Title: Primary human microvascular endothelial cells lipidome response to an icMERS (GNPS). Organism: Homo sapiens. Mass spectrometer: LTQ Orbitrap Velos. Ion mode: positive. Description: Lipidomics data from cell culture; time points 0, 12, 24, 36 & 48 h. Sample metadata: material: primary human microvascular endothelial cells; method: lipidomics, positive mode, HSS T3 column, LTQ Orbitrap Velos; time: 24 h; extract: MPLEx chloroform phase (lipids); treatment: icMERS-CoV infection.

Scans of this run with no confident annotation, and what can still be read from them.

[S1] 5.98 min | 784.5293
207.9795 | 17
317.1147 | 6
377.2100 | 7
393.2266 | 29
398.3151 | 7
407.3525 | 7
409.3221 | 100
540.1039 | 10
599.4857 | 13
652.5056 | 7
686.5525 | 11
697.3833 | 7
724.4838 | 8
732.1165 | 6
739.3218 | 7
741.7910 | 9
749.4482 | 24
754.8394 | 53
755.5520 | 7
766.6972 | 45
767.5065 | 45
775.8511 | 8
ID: No formula scored well. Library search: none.

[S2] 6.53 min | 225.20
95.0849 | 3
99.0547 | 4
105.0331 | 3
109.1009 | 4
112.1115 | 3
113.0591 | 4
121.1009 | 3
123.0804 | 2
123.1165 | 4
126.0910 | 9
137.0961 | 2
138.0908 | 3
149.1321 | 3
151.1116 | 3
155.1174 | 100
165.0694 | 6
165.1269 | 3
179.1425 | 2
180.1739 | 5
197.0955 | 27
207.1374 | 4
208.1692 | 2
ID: No formula scored well. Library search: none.

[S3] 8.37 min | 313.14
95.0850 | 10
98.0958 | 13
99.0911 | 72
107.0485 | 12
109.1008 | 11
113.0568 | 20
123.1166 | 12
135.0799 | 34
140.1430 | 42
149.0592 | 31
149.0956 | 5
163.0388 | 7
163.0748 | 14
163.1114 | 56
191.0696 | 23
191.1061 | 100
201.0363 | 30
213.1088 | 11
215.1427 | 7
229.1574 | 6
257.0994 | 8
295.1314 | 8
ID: Small ions: 163.1114 C11H15O+, 149.0956 C10H13O+, 140.1430 C9H18N+, 135.0799 C9H11O+, 123.1166 C9H15+, 109.1008 C8H13+, 99.0911 C5H11N2+, 98.0958 C6H12N+, 95.0850 C7H11+. No formula scored well. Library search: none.

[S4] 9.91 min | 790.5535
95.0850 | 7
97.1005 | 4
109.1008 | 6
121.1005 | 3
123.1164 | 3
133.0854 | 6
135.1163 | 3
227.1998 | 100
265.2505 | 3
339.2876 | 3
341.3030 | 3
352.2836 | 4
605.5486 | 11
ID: Small ions: 133.0854 C6H13O3+, 109.1008 C8H13+, 95.0850 C7H11+. No formula scored well. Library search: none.

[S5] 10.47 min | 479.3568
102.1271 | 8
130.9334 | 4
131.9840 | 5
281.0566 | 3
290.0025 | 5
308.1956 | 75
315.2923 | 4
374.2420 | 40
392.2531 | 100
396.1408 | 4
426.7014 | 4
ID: Small ions: 102.1271 C6H16N+. No formula scored well. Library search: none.

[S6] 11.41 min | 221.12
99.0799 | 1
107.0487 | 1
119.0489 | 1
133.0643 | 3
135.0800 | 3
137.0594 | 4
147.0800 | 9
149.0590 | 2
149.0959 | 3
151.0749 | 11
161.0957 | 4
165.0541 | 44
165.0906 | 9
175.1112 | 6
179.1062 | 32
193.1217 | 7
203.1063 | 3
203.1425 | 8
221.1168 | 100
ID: No formula scored well. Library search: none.

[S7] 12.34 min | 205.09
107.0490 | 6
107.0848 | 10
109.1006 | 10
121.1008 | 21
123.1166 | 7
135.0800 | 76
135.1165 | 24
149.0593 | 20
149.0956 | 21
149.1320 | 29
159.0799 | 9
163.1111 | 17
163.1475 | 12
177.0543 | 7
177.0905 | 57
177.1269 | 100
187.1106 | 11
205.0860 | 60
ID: Small ions: 123.1166 C9H15+, 109.1006 C8H13+. No formula scored well. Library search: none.

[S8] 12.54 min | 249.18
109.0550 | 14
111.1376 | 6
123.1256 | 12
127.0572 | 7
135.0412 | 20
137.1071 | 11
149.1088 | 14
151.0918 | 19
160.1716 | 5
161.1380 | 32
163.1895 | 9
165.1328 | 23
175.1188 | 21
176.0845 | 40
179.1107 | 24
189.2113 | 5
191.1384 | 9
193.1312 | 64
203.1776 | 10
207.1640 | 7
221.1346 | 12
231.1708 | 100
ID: No formula scored well. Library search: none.

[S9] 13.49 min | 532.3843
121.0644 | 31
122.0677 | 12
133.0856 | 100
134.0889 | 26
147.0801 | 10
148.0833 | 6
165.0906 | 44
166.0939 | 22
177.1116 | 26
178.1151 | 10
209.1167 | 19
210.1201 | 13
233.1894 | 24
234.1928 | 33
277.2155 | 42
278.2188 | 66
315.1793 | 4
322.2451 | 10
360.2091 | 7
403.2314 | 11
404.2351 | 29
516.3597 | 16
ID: Small ions: 133.0856 C6H13O3+, 121.0644 C8H9O+. No formula scored well. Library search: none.

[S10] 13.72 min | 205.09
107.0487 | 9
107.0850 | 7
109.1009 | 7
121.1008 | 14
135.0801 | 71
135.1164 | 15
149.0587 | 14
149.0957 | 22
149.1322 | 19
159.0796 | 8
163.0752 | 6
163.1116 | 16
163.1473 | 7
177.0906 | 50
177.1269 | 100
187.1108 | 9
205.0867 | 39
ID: Small ions: 109.1009 C8H13+. No formula scored well. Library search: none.

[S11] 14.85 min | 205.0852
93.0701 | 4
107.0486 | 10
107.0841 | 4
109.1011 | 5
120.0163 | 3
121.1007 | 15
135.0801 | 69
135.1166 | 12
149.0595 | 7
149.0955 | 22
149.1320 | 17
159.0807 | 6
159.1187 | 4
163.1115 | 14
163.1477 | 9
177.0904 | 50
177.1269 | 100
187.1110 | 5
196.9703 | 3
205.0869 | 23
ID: Small ions: 149.0955 C10H13O+, 135.0801 C9H11O+, 107.0486 C7H7O+. No formula scored well. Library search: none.

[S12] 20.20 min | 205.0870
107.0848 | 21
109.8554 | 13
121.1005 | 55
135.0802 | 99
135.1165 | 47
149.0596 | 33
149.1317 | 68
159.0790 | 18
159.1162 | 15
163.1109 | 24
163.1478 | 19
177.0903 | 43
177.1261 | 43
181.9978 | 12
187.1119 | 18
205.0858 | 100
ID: Small ions: 135.0802 C9H11O+, 107.0848 C8H11+. No formula scored well. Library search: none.

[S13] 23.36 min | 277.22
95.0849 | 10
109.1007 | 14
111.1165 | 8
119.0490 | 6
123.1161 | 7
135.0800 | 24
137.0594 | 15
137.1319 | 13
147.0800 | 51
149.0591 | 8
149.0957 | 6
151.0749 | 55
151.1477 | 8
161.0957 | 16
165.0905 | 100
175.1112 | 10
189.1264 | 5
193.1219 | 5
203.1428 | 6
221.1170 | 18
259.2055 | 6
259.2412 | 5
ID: No formula scored well. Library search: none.

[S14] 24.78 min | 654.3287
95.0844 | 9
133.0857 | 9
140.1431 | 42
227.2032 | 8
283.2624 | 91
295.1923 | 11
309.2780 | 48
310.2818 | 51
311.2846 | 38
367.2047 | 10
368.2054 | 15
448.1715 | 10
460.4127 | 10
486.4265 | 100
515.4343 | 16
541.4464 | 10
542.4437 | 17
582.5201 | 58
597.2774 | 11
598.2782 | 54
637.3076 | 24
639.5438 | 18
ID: Small ions: 140.1431 C9H18N+, 133.0857 C6H13O3+, 95.0844 C7H11+. No formula scored well. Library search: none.

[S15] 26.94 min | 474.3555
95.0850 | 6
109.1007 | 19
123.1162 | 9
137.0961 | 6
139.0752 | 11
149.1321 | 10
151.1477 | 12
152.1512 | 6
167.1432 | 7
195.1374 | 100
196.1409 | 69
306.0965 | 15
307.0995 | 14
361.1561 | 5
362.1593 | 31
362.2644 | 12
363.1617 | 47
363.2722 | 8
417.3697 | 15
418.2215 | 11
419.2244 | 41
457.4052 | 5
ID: Small ions: 167.1432 C11H19O+, 151.1477 C11H19+, 149.1321 C11H17+, 137.0961 C9H13O+, 123.1162 C9H15+, 109.1007 C8H13+, 95.0850 C7H11+. No formula scored well. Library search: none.

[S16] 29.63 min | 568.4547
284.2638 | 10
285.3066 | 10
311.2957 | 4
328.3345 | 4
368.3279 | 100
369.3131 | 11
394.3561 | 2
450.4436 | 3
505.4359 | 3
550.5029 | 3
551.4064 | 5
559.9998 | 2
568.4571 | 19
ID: No formula scored well. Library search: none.

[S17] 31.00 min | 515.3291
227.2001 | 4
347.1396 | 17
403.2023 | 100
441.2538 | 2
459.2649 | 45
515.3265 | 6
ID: No formula scored well. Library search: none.

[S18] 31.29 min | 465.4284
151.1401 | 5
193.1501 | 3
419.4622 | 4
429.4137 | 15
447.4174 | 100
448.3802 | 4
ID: No formula scored well. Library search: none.

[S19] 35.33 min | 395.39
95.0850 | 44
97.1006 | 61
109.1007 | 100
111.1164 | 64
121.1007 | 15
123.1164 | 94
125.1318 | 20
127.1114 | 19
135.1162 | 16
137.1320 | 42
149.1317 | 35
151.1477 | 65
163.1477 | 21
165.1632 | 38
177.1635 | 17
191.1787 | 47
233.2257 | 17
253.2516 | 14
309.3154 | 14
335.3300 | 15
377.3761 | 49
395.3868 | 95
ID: Small ions: 165.1632 C12H21+, 163.1477 C12H19+, 151.1477 C11H19+, 149.1317 C11H17+, 137.1320 C10H17+, 135.1162 C10H15+, 127.1114 C8H15O+, 125.1318 C9H17+, 123.1164 C9H15+, 121.1007 C9H13+, 111.1164 C8H15+, 109.1007 C8H13+, 97.1006 C7H13+, 95.0850 C7H11+. No formula scored well. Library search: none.

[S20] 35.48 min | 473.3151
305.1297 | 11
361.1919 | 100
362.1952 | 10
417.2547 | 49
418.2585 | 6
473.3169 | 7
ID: No formula scored well. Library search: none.

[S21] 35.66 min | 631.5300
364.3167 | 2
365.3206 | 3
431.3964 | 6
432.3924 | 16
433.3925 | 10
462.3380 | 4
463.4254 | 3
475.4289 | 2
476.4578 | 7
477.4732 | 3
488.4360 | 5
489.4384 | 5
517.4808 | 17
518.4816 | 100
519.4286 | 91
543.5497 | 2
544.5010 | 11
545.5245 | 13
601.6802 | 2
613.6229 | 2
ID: No formula scored well. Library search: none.

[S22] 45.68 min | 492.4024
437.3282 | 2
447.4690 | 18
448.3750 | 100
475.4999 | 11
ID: No formula scored well. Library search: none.
